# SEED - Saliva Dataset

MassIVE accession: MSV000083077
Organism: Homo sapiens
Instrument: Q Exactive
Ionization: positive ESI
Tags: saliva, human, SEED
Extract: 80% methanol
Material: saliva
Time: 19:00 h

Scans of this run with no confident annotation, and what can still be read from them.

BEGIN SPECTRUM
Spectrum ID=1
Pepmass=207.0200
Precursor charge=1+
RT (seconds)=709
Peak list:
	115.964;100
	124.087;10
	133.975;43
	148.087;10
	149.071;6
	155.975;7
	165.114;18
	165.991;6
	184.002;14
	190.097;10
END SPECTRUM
Reads as inorganic or metal-containing ion. This scan alone may not settle the call. Confidence 0.78.

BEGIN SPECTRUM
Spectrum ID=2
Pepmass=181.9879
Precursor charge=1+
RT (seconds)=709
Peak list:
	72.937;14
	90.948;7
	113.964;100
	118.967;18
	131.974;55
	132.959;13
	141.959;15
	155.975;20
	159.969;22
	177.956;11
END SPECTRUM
Reads as inorganic or metal-containing ion. Confidence 0.80.

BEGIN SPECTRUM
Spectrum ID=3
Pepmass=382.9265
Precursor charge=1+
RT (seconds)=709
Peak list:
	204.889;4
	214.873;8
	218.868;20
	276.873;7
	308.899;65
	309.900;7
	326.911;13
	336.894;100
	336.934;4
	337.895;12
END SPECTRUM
Reads as inorganic or metal-containing ion. Confidence 0.80.

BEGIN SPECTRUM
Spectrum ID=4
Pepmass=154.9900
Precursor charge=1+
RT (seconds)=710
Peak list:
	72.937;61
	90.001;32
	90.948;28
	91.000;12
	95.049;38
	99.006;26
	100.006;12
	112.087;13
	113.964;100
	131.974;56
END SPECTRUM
Probably not a sample metabolite as such: iron adduct ion, FeC4H7N2O+. Confidence 0.93.

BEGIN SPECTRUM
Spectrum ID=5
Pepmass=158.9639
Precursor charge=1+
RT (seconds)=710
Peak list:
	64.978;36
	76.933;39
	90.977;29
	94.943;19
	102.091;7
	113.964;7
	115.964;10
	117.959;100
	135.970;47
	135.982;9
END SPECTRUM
Reads as inorganic or metal-containing ion. Confidence 0.80.

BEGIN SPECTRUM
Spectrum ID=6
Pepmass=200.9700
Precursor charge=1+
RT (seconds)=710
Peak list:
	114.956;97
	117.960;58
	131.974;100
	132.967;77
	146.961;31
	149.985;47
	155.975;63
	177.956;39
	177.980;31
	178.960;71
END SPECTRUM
Reads as inorganic or metal-containing ion. Confidence 0.80.

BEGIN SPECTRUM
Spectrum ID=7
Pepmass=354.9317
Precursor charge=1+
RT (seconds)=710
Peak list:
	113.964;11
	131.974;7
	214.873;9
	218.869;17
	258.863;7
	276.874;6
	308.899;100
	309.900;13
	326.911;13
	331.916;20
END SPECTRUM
Reads as inorganic or metal-containing ion. Confidence 0.80.

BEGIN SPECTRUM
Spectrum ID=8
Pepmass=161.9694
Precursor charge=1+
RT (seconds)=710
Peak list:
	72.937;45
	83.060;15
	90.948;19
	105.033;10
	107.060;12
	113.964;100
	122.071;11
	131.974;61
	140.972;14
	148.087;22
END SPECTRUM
Reads as inorganic or metal-containing ion. This scan alone may not settle the call. Confidence 0.78.
